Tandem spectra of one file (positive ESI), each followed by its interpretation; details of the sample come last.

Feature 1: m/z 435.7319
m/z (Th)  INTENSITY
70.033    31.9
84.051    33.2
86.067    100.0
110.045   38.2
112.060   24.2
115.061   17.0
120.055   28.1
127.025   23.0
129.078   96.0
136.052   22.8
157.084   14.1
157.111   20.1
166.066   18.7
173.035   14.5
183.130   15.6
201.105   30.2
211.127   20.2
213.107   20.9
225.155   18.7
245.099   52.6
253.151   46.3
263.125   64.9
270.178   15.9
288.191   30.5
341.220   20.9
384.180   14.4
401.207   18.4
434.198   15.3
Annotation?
Low-mass fragments fit 120.055 C6H6N3+. Formula: undetermined. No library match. Elutes at 2.6 min.

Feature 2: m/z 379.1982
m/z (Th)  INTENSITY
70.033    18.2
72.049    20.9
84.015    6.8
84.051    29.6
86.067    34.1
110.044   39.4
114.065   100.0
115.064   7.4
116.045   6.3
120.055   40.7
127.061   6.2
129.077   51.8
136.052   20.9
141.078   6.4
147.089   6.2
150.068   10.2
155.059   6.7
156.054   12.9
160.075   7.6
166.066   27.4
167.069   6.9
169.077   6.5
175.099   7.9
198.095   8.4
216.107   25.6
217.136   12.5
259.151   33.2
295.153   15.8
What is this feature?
Formula: undetermined. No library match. Elutes at 2.5 min.

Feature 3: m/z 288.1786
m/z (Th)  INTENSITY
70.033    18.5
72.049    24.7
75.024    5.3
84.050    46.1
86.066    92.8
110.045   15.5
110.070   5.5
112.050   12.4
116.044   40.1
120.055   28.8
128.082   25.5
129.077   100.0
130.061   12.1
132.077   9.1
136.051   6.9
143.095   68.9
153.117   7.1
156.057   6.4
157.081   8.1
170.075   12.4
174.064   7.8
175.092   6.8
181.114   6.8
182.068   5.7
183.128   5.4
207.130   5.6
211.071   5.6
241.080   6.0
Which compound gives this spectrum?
Low-mass fragments fit 128.082 C5H10N3O+, 120.055 C6H6N3+, 112.050 C4H6N3O+. Formula: undetermined. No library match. Elutes at 1.9 min.

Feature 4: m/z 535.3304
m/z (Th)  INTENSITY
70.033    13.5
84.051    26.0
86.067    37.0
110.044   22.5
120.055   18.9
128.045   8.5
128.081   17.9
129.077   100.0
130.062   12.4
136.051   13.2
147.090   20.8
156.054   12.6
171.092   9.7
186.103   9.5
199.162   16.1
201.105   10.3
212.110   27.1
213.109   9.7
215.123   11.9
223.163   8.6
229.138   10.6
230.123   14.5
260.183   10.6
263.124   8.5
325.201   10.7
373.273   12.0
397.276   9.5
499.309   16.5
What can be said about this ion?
Mass differences fit 2 H2O to 499.309. Low-mass fragments fit 171.092 C11H11N2+, 128.081 C5H10N3O+, 120.055 C6H6N3+. Formula: undetermined. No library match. Elutes at 2.7 min.

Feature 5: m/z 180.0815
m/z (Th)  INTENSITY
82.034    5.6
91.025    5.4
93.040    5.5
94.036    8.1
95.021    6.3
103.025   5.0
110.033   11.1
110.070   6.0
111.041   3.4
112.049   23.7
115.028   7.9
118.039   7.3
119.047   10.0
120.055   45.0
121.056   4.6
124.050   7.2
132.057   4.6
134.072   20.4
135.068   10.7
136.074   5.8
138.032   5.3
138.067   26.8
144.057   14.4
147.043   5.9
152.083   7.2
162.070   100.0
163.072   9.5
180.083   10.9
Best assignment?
Mass differences fit H2O to 162.070. Formula: undetermined. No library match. Elutes at 2.6 min.

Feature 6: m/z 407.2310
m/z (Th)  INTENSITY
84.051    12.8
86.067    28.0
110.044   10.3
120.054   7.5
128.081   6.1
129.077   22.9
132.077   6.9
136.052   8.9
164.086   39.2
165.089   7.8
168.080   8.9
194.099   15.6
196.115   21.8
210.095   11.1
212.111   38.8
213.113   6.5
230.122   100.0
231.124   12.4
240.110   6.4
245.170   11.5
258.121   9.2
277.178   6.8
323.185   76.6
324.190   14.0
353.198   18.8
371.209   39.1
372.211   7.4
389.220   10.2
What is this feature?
Mass differences fit H2O to 389.220, 2 H2O to 371.209, 3 H2O to 353.198. Low-mass fragments fit 128.081 C5H10N3O+. Formula: undetermined. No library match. Elutes at 1.7 min.

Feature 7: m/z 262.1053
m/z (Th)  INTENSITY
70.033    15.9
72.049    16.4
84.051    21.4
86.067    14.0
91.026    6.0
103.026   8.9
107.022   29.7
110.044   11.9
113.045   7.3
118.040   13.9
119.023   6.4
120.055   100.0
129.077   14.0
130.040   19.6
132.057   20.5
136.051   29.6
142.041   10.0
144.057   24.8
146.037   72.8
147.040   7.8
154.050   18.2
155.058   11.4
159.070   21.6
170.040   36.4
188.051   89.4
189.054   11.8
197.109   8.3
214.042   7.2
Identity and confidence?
Low-mass fragments fit 154.050 C7H8NO3+, 120.055 C6H6N3+, 118.040 C6H4N3+. Formula: undetermined. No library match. Elutes at 1.5 min.

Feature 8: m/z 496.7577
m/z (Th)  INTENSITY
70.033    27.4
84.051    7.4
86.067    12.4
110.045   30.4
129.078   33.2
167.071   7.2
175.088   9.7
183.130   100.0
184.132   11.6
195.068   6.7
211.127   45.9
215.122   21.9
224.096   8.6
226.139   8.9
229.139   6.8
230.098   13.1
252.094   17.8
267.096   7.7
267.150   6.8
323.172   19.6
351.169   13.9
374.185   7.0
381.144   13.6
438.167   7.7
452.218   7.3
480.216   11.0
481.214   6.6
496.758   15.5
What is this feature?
Low-mass fragments fit 167.071 C9H11O3+. Formula: undetermined. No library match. Elutes at 2.6 min.

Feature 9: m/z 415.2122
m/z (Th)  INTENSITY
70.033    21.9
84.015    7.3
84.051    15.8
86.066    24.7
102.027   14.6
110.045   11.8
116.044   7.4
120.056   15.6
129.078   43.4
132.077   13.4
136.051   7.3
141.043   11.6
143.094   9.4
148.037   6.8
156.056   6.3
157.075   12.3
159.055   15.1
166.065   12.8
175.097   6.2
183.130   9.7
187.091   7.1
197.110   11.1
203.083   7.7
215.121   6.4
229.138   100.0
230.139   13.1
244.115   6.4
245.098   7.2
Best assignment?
Low-mass fragments fit 157.075 C10H9N2+, 120.056 C6H6N3+. Formula: undetermined. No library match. Elutes at 1.8 min.

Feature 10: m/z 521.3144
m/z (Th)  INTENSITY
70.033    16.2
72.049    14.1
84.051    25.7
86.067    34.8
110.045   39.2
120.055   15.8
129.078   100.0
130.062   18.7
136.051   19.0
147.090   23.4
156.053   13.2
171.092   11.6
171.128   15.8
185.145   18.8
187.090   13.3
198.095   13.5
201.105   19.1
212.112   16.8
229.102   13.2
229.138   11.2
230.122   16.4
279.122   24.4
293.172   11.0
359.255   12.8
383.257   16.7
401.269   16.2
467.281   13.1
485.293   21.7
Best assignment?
Mass differences fit 2 H2O to 485.293, 3 H2O to 467.281. Low-mass fragments fit 120.055 C6H6N3+. Formula: undetermined. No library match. Elutes at 2.4 min.

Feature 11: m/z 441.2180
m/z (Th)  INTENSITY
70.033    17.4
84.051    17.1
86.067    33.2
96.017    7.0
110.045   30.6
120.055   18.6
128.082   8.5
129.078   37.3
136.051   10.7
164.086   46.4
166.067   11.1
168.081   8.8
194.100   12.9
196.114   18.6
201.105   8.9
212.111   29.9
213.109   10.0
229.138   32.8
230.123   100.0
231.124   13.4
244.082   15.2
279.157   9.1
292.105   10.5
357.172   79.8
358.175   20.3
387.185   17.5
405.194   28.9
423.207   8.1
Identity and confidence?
Mass differences fit 2 H2O to 405.194, 3 H2O to 387.185. Low-mass fragments fit 120.055 C6H6N3+. Formula: undetermined. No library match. Elutes at 2.6 min.

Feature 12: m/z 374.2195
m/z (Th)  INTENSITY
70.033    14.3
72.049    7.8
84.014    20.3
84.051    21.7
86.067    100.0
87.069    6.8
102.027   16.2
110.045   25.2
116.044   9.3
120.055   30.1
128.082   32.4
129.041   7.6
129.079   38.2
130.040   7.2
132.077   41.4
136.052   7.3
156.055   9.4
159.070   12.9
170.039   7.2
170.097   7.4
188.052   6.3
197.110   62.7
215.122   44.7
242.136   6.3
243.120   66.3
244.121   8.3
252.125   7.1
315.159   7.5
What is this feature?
Low-mass fragments fit 170.097 C12H12N+, 156.055 C9H6N3+, 120.055 C6H6N3+. Formula: undetermined. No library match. Elutes at 2.8 min.

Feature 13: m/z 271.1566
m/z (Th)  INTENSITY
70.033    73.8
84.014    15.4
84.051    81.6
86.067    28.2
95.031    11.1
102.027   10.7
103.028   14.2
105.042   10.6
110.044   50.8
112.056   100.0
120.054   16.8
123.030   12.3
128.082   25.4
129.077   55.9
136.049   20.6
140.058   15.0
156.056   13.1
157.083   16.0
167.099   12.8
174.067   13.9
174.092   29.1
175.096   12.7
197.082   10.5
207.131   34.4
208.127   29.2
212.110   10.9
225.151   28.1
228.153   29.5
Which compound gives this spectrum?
Mass differences fit CH2O2 to 225.151. Formula: undetermined. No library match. Elutes at 1.6 min.

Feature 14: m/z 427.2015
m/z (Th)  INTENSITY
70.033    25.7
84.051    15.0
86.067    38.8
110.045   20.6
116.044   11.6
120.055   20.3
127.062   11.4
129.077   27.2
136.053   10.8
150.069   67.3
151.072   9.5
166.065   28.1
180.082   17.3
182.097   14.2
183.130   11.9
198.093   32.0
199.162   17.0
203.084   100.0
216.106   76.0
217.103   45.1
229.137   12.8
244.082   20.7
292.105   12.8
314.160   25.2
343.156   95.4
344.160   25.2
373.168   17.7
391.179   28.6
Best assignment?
Mass differences fit 2 H2O to 391.179, 3 H2O to 373.168. Low-mass fragments fit 120.055 C6H6N3+. Ranked ion formulas (unconfirmed): C19H31N4O5S+, score 0.10. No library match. Elutes at 1.8 min.

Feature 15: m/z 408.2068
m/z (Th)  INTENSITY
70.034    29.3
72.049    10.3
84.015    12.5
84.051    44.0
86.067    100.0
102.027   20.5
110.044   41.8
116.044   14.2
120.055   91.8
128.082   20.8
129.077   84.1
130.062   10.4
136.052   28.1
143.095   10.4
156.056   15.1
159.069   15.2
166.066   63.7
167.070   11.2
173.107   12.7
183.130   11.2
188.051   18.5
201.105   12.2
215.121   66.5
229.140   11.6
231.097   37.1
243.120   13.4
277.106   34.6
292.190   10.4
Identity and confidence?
Low-mass fragments fit 173.107 C11H13N2+, 120.055 C6H6N3+. Formula: undetermined. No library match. Elutes at 2.9 min.

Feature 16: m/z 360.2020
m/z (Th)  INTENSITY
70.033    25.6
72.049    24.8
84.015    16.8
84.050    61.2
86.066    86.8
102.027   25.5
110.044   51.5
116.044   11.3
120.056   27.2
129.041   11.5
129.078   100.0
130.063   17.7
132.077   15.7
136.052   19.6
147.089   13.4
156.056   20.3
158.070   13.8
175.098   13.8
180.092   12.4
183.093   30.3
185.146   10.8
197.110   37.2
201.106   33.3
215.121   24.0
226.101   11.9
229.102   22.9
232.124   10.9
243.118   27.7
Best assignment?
Low-mass fragments fit 120.056 C6H6N3+. Formula: undetermined. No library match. Elutes at 2.3 min.

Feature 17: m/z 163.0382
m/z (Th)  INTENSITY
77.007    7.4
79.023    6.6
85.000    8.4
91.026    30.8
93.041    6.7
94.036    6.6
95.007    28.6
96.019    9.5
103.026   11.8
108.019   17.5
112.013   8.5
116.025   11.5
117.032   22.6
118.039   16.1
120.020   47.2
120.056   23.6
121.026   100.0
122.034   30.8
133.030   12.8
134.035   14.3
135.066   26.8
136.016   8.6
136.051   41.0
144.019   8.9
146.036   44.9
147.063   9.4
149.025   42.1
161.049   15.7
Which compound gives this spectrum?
Mass differences fit CH2O2 to 117.032. Low-mass fragments fit 118.039 C6H4N3+, 108.019 C4H2N3O+, 96.019 C3H2N3O+. Formula: undetermined. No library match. Elutes at 2.2 min.

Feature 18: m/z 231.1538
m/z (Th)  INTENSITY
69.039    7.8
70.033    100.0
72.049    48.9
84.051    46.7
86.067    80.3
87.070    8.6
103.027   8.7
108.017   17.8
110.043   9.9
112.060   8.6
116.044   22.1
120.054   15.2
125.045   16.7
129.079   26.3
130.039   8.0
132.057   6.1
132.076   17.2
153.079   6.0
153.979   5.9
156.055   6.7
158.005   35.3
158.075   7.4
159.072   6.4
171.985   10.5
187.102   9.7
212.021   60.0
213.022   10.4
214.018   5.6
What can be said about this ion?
Formula: undetermined. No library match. Elutes at 2.1 min.

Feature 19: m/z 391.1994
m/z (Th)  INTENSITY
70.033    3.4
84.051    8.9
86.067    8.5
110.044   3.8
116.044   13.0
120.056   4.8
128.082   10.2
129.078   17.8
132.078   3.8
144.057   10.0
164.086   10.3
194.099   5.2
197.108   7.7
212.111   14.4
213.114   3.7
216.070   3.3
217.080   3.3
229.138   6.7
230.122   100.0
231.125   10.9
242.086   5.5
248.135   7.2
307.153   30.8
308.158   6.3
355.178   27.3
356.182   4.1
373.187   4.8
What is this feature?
Mass differences fit 2 H2O to 355.178. Low-mass fragments fit 128.082 C5H10N3O+. Formula: undetermined. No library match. Elutes at 1.6 min.

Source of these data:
Acquired on: impact HD
Preparation in this study: Culture on ISP2 agar 4 days, extracted with 50% MeOH/water, freeze-dried and resuspended; UltiMate 3000 UPLC, Kinetex 1.7 um C18 column, Bruker Maxis Impact Q-TOF, ESI positive.
This injection: method: C18 reversed phase, positive ESI, Q-TOF (impact HD); run type: medium control; extract: 50% methanol in water; medium: ISP2 agar
Title: Amycolatopsis sp AA4 - small dataset
